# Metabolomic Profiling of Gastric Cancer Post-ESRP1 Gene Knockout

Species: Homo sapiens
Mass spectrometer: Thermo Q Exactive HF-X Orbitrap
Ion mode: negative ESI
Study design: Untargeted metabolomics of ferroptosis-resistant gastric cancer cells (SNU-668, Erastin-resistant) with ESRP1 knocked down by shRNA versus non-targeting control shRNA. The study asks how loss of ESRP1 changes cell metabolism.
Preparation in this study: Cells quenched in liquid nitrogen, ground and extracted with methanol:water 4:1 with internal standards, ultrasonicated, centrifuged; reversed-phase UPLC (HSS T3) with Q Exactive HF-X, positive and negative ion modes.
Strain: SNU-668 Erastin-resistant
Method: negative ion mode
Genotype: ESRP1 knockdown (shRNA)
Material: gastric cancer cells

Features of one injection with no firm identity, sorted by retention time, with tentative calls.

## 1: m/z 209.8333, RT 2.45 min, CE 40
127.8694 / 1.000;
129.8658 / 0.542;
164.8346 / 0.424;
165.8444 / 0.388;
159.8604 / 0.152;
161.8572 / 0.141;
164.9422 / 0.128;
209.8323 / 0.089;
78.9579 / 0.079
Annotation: Reads as inorganic or metal-containing ion.

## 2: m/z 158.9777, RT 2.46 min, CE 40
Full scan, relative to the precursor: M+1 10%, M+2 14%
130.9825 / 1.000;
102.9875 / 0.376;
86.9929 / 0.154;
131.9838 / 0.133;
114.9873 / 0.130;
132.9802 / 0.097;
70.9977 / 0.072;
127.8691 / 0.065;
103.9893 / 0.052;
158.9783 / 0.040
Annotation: Mass differences fit CO to 130.9825, CO2 to 114.9873. No confident formula. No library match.

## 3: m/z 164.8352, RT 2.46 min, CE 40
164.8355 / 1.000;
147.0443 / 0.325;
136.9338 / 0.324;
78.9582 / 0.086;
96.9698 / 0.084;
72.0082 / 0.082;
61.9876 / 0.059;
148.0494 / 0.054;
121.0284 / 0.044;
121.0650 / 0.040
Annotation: Reads as inorganic or metal-containing ion. This scan alone may not settle the call. The spectrum may be mixed.

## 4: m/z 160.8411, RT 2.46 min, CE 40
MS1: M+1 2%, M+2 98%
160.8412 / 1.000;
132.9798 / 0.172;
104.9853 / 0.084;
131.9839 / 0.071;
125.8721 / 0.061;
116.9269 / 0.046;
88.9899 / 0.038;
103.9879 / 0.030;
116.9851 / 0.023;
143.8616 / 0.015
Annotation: Reads as inorganic or metal-containing ion.

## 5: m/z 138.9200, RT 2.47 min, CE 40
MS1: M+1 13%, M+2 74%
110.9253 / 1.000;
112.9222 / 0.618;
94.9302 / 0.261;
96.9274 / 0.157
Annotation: Reads as inorganic or metal-containing ion.

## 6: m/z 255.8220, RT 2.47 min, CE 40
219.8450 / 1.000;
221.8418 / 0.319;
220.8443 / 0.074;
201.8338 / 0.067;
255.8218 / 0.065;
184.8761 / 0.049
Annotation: Reads as inorganic or metal-containing ion.

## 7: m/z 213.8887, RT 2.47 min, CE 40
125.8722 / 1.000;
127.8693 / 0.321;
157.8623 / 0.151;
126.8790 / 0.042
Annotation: Reads as inorganic or metal-containing ion.

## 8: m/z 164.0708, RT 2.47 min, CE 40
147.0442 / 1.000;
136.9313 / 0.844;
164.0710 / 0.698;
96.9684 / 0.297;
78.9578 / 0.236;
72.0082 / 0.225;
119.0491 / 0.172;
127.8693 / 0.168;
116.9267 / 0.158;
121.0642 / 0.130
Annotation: [M-H]- of C9H11NO2: Phenylalanine, NC(Cc1ccccc1)C(=O)O. The spectrum may be mixed.

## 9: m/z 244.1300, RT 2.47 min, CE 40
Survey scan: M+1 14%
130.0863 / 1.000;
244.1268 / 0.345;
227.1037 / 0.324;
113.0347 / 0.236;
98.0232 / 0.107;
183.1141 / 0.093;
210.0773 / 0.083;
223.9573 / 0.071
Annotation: No confident formula. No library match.

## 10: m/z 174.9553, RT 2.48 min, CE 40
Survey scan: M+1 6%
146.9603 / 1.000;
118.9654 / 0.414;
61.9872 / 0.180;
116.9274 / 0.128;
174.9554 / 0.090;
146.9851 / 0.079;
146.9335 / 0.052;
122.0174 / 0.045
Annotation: Reads as inorganic or metal-containing ion.

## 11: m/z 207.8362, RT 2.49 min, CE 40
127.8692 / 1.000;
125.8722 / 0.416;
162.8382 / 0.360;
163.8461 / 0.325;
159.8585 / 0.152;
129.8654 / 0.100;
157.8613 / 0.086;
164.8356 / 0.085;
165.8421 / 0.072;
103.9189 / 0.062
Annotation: Reads as inorganic or metal-containing ion.

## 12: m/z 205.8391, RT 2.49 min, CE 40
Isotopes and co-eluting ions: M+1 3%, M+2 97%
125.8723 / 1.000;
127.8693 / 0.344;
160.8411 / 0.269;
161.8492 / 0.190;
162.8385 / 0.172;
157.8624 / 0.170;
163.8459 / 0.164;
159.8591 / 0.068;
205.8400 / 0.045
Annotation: Reads as inorganic or metal-containing ion.

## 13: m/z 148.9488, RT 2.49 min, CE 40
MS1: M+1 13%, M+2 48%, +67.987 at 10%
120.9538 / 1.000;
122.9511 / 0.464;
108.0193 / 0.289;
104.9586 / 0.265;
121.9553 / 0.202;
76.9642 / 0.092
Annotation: Reads as inorganic or metal-containing ion.

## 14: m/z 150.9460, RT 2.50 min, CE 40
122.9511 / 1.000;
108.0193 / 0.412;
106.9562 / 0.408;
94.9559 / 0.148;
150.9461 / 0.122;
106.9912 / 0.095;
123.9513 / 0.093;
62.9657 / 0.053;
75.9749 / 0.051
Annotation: Reads as inorganic or metal-containing ion. The spectrum may be mixed.

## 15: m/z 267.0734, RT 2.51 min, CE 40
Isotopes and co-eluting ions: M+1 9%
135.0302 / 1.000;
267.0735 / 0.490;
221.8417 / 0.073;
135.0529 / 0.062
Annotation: Ion C10H11N4O5-, likely [M-H]- of C10H12N4O5; structure open.
Possible structures for C10H12N4O5 [M-H]- (probability): Inosine, O=c1nc[nH]c2c1ncn2C1OC(CO)C(O)C1O 0.38 | Allopurinol riboside, OCC1OC(n2ncc3c(O)ncnc32)C(O)C1O 0.14 | O=c1c2[nH]cnc2ncn1C1OC(CO)C(O)C1O 0.04 | not listed 0.44
Peaks: m/z 135.0302 C5H3N4O- | m/z 267.0735 C10H11N4O5- (precursor)

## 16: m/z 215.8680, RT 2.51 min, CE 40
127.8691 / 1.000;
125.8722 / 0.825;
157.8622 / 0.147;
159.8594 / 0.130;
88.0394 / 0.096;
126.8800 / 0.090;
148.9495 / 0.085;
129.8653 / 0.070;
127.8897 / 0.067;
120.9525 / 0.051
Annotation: Reads as inorganic or metal-containing ion.

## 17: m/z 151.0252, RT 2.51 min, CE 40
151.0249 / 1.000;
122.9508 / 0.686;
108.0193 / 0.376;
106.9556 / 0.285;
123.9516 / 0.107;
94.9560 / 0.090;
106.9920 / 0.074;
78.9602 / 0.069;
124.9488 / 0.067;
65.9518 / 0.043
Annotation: Reads as inorganic or metal-containing ion. The spectrum may be mixed.

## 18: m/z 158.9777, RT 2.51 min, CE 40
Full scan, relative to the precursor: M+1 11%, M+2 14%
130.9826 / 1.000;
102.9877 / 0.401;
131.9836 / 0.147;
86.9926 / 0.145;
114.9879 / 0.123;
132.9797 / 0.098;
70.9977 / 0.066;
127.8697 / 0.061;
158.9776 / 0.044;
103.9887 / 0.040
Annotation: Mass differences fit CO to 130.9826, CO2 to 114.9879. No confident formula. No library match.

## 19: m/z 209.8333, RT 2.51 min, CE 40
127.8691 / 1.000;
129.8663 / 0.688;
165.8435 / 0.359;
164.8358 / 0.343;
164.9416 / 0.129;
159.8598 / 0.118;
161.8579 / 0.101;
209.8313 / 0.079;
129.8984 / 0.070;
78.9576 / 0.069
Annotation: Reads as inorganic or metal-containing ion.

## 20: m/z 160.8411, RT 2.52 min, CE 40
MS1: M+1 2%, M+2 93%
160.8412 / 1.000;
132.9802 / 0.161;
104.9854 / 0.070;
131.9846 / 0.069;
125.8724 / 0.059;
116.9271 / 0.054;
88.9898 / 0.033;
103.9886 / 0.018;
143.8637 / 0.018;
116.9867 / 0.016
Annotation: Reads as inorganic or metal-containing ion.

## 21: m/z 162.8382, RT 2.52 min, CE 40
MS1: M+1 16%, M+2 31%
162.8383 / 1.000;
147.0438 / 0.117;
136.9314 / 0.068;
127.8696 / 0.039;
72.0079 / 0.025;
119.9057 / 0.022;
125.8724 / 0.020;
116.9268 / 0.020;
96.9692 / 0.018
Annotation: Reads as inorganic or metal-containing ion.

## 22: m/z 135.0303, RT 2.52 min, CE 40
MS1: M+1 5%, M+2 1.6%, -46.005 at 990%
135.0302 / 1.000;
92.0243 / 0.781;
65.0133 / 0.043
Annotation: Composition C4H7O5-; not identified further. May be an in-source fragment.

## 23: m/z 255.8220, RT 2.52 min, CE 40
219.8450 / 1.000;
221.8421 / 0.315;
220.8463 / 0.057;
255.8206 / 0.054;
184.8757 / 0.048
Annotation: Reads as inorganic or metal-containing ion.

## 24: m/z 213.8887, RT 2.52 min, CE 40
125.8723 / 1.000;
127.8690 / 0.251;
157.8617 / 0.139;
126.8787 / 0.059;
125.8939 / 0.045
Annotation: Reads as inorganic or metal-containing ion.

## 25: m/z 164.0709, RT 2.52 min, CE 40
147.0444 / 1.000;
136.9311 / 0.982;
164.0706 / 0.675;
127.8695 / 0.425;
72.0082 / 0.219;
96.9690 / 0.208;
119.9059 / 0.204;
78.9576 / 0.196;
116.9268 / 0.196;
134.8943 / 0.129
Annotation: Composition C9H10NO2-; not identified further. This scan alone may not settle the call. The spectrum may be mixed.

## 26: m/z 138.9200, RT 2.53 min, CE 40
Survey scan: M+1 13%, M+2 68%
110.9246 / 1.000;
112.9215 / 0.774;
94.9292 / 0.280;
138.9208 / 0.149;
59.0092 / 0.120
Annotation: Reads as inorganic or metal-containing ion.

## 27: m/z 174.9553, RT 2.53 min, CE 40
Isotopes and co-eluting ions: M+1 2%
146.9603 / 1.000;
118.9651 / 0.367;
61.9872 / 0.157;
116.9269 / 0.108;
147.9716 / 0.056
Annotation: Reads as inorganic or metal-containing ion.

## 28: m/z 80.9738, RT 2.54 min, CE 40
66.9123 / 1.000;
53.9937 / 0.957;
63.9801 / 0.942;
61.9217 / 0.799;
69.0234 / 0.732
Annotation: Reads as inorganic or metal-containing ion.

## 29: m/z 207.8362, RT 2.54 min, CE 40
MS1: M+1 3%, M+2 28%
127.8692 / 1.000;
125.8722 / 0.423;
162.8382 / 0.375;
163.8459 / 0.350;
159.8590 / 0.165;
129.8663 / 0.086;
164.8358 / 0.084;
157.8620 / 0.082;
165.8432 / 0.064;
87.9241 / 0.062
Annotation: Reads as inorganic or metal-containing ion.

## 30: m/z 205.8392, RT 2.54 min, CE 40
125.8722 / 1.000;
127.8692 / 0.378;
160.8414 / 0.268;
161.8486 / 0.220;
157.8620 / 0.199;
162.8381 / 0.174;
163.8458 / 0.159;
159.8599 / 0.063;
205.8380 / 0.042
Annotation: Reads as inorganic or metal-containing ion.

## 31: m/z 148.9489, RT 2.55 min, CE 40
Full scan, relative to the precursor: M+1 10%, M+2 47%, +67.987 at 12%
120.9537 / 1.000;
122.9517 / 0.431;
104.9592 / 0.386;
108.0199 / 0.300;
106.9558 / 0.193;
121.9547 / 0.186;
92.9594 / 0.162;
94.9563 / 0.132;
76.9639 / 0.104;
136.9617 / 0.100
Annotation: Reads as inorganic or metal-containing ion.

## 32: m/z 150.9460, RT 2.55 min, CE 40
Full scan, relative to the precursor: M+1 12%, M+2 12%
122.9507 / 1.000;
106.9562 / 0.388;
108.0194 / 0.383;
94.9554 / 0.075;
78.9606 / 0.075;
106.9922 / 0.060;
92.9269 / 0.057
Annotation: Reads as inorganic or metal-containing ion.

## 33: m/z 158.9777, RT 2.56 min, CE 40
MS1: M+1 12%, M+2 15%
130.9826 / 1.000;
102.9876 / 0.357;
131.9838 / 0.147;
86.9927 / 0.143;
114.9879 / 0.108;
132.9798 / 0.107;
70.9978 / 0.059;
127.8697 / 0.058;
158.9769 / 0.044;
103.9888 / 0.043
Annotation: Mass differences fit CO to 130.9826, CO2 to 114.9879. No confident formula. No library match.

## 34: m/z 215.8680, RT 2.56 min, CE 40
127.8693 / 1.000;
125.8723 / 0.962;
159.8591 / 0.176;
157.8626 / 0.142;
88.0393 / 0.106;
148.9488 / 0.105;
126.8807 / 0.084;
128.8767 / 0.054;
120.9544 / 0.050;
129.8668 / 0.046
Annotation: Reads as inorganic or metal-containing ion.
